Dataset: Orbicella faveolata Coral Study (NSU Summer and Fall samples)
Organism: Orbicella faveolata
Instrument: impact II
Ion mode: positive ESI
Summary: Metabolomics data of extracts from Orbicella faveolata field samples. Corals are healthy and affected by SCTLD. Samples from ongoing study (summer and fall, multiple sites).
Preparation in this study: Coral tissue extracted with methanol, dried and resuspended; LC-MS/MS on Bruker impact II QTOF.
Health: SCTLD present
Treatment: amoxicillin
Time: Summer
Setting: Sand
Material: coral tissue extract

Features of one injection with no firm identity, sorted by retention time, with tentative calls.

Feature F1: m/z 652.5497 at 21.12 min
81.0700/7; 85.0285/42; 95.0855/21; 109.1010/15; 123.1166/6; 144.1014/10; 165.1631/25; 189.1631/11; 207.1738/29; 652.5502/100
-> Ion C39H74NO6+, likely [M]+ of C39H74NO6; structure open. A better scan would help confirm this. Confidence 0.75.
Peak formulas, by exact mass: 652.5502 precursor | 207.1738 C14H23O+ | 189.1631 C14H21+ | 165.1631 C12H21+ | 144.1014 C7H14NO2+ | 123.1166 C9H15+ | 109.1010 C8H13+ | 95.0855 C7H11+ | 85.0285 C4H5O2+ | 81.0700 C6H9+

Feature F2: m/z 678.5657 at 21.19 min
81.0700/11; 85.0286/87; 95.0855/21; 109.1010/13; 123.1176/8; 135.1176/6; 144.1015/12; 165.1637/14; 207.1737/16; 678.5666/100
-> Ion C41H76NO6+, likely [M]+ of C41H76NO6; structure open. A better scan would help confirm this. Confidence 0.73.
Peak formulas, by exact mass: 678.5666 precursor | 207.1737 C14H23O+ | 165.1637 C12H21+ | 144.1015 C7H14NO2+ | 135.1176 C10H15+ | 123.1176 C9H15+ | 109.1010 C8H13+ | 95.0855 C7H11+ | 85.0286 C4H5O2+ | 81.0700 C6H9+

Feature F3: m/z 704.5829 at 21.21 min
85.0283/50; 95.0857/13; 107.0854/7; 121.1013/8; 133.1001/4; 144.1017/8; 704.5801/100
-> Formula candidates: C43H78NO6+ (100% of fragment height). Under C43H78NO6+: main product ions: 133.1001 C10H13+, 121.1013 C9H13+, 107.0854 C8H11+, 95.0857 C7H11+, 85.0283 C4H5O2+. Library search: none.

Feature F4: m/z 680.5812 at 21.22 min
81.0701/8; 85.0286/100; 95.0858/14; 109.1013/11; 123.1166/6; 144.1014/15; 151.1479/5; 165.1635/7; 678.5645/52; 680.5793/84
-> Formula candidates: C41H78NO6+ (100% of fragment height). Under C41H78NO6+: assigned ions: 165.1635 C12H21+, 151.1479 C11H19+, 123.1166 C9H15+, 109.1013 C8H13+, 95.0858 C7H11+, 85.0286 C4H5O2+, 81.0701 C6H9+. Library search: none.

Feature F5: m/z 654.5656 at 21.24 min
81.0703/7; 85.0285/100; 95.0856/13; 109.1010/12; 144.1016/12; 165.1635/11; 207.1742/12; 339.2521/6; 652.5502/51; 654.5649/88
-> Formula candidates: C39H76NO6+ (97% of fragment height). Under C39H76NO6+: assigned ions: 339.2521 C20H35O4+, 207.1742 C14H23O+, 165.1635 C12H21+, 109.1010 C8H13+, 95.0856 C7H11+, 85.0285 C4H5O2+, 81.0703 C6H9+. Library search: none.

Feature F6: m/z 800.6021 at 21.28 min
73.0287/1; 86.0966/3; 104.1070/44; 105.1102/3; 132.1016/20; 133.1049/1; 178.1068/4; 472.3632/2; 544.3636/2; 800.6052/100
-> Ion formula probably C48H82NO8+.
Peak formulas, by exact mass: 800.6052 precursor | 544.3636 C32H50NO6+ | 472.3632 C26H50NO6+ | 178.1068 C7H16NO4+ | 132.1016 C6H14NO2+ | 104.1070 C5H14NO+ | 86.0966 C5H12N+

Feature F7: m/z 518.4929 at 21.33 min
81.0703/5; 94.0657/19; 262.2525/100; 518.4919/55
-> A weak lead: Cer 34:2;O2, C34H65NO3, [M+H-H2O]+. Confidence 0.60.
Peak formulas, by exact mass: 518.4919 precursor | 262.2525 C18H32N+ | 94.0657 C6H8N+ | 81.0703 C6H9+

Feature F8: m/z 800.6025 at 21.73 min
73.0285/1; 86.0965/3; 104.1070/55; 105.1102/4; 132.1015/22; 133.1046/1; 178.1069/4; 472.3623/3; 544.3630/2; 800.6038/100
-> Ion formula probably C48H82NO8+.
Peak formulas, by exact mass: 800.6038 precursor | 472.3623 C26H50NO6+ | 178.1069 C7H16NO4+ | 132.1015 C6H14NO2+ | 104.1070 C5H14NO+ | 86.0965 C5H12N+

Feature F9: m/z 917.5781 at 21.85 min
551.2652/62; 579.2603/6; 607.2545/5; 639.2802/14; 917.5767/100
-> Tentatively C=Cc1c(C)c2cc3nc(c4c5nc(cc6[nH]c(cc1[nH]2)c(C)c6CC)C(C)=C5C(=O)OC4(OC)C(=O)OC)C(CCC(=O)OCC=C(C)CCCC(C)CCCC(C)CCCC(C)C)C3C or a related isomer (C56H76N4O7, [M+H]+). A better scan would help confirm this. Confidence 0.58.
Candidates for C56H76N4O7 [M+H]+, with the chance of each: C=Cc1c(C)c2cc3nc(c4c5nc(cc6[nH]c(cc1[nH]2)c(C)c6CC)C(C)=C5C(=O)OC4(OC)C(=O)OC)C(CCC(=O)OCC=C(C)CCCC(C)CCCC(C)CCCC(C)C)C3C (0.58) | none of these (0.42)
Peak formulas, by exact mass: 917.5767 precursor | 639.2802 C36H39N4O7+ | 607.2545 C35H35N4O6+ | 579.2603 C34H35N4O5+ | 551.2652 C33H35N4O4+

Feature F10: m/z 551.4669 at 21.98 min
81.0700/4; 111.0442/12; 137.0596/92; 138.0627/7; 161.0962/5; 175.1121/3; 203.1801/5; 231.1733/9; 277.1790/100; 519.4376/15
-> Formula candidates: C34H63O5+ (94% of fragment height). Under C34H63O5+: assigned ions: 519.4376 C33H59O4+, 277.1790 C17H25O3+, 231.1733 C16H23O+, 203.1801 C15H23+, 161.0962 C11H13O+, 137.0596 C8H9O2+, 111.0442 C6H7O2+, 81.0700 C6H9+. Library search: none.

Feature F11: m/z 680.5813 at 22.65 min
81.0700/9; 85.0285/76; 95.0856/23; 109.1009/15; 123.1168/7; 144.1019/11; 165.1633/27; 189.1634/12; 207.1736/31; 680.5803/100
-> Formula candidates: C41H78NO6+ (97% of fragment height). Under C41H78NO6+: assigned ions: 207.1736 C14H23O+, 189.1634 C14H21+, 165.1633 C12H21+, 123.1168 C9H15+, 109.1009 C8H13+, 95.0856 C7H11+, 85.0285 C4H5O2+, 81.0700 C6H9+. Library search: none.

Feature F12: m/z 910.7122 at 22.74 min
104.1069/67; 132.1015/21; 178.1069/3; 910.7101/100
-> Ion formula probably C56H96NO8+.
Peak formulas, by exact mass: 910.7101 precursor | 178.1069 C7H16NO4+ | 132.1015 C6H14NO2+ | 104.1069 C5H14NO+

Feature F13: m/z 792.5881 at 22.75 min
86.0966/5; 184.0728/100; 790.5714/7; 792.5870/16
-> Ion C46H83NO7P+, likely [M+H]+ of C46H82NO7P; structure open. Likely class: Glycerophospholipids. Confidence 0.90.
Peak formulas, by exact mass: 792.5870 precursor | 86.0966 C5H12N+

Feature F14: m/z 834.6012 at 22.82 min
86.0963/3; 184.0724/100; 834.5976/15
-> Likely the lipid PC 40:6 (C48H84NO8P, [M+H]+). Confidence 0.84.

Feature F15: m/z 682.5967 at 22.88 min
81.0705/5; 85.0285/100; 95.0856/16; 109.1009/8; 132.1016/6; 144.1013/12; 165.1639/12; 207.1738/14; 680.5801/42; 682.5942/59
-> Formula candidates: C41H80NO6+ (96% of fragment height). Under C41H80NO6+: fragment formulas: 207.1738 C14H23O+, 165.1639 C12H21+, 109.1009 C8H13+, 95.0856 C7H11+, 85.0285 C4H5O2+, 81.0705 C6H9+. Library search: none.

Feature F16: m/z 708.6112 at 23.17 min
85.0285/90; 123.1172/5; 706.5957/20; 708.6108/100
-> Ion formula probably C43H82NO6+. Confidence 0.72.
Peak formulas, by exact mass: 708.6108 precursor | 123.1172 C9H15+ | 85.0285 C4H5O2+

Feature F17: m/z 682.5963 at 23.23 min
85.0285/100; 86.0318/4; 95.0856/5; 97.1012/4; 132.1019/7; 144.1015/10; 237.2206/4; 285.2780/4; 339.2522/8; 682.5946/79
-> Formula candidates: C41H80NO6+ (96% of fragment height). Under C41H80NO6+: fragments: 339.2522 C20H35O4+, 95.0856 C7H11+, 85.0285 C4H5O2+. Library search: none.

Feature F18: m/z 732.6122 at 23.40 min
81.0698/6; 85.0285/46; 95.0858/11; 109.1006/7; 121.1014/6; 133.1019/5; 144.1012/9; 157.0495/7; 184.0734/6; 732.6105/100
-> Formula candidates: C45H82NO6+ (100% of fragment height). Under C45H82NO6+: peaks explained: 157.0495 C7H9O4+, 133.1019 C10H13+, 121.1014 C9H13+, 109.1006 C8H13+, 95.0858 C7H11+, 85.0285 C4H5O2+, 81.0698 C6H9+. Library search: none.

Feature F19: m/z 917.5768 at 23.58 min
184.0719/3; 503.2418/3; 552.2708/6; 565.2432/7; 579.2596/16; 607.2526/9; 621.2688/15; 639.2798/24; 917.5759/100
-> Ion C56H77N4O7+, likely [M+H]+ of C56H76N4O7; structure open. A better scan would help confirm this. Confidence 0.73.
Candidates for C56H76N4O7 [M+H]+, with the chance of each: C=Cc1c(C)c2cc3nc(c4c5nc(cc6[nH]c(cc1[nH]2)c(C)c6CC)C(C)=C5C(=O)OC4(OC)C(=O)OC)C(CCC(=O)OCC=C(C)CCCC(C)CCCC(C)CCCC(C)C)C3C (0.29) | C=Cc1c2[nH]c(c1C)C=C1N=C(C(=C(O)C(=O)OC)C3=NC(=CC4=NC(=C2)C(C)=C4CC)C(C)=C3C(=O)OC)C(CCC(=O)OCC=C(C)CCCC(C)CCCC(C)CCCC(C)C)C1C (0.20) | none of these (0.51)
Peak formulas, by exact mass: 917.5759 precursor | 639.2798 C36H39N4O7+ | 621.2688 C36H37N4O6+ | 607.2526 C35H35N4O6+ | 579.2596 C34H35N4O5+ | 565.2432 C33H33N4O5+

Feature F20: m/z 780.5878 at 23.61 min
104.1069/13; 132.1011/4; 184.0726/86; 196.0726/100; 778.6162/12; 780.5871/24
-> Ion formula probably C45H83NO7P+. Confidence 0.65.
Peak formulas, by exact mass: 780.5871 precursor | 196.0726 C6H15NO4P+ | 132.1011 C6H14NO2+ | 104.1069 C5H14NO+

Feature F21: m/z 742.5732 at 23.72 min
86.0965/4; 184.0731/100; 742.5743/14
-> Ion C42H81NO7P+, likely [M+H]+ of C42H80NO7P; structure open. Likely class: Glycerophospholipids. Confidence 0.83.
Peak formulas, by exact mass: 742.5743 precursor | 86.0965 C5H12N+

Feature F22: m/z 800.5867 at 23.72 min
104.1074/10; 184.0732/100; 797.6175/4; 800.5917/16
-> A weak lead: PC 36:3;O, C44H82NO9P, [M+H]+. Confidence 0.64.
Peak formulas, by exact mass: 104.1074 C5H14NO+

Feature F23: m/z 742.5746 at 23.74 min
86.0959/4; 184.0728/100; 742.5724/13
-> Ion C42H81NO7P+, likely [M+H]+ of C42H80NO7P; structure open. Confidence 0.83.
Peak formulas, by exact mass: 742.5724 precursor | 86.0959 C5H12N+

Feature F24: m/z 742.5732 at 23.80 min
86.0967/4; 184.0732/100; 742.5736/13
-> Ion C42H81NO7P+, likely [M+H]+ of C42H80NO7P; structure open. Likely class: Glycerophospholipids. Confidence 0.83.
Peak formulas, by exact mass: 742.5736 precursor | 86.0967 C5H12N+

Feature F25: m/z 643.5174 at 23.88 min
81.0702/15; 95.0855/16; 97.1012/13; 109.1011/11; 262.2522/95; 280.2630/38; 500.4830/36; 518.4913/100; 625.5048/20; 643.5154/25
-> Ion C36H72N2O5P+, likely [M+H]+ of C36H71N2O5P; structure open. Confidence 0.73.
Candidates for C36H71N2O5P [M+H]+, with the chance of each: CCCCCCCCCC=CCCC=CC(O)C(COP(=O)(O)CCN)NC(=O)CCCCCCCCCCCCCCC (0.35) | none of these (0.65)
Peak formulas, by exact mass: 643.5154 precursor | 625.5048 C36H70N2O4P+ (loss of H2O) | 518.4913 C34H64NO2+ | 500.4830 C34H62NO+ | 280.2630 C18H34NO+ | 262.2522 C18H32N+ | 109.1011 C8H13+ | 97.1012 C7H13+ | 95.0855 C7H11+ | 81.0702 C6H9+
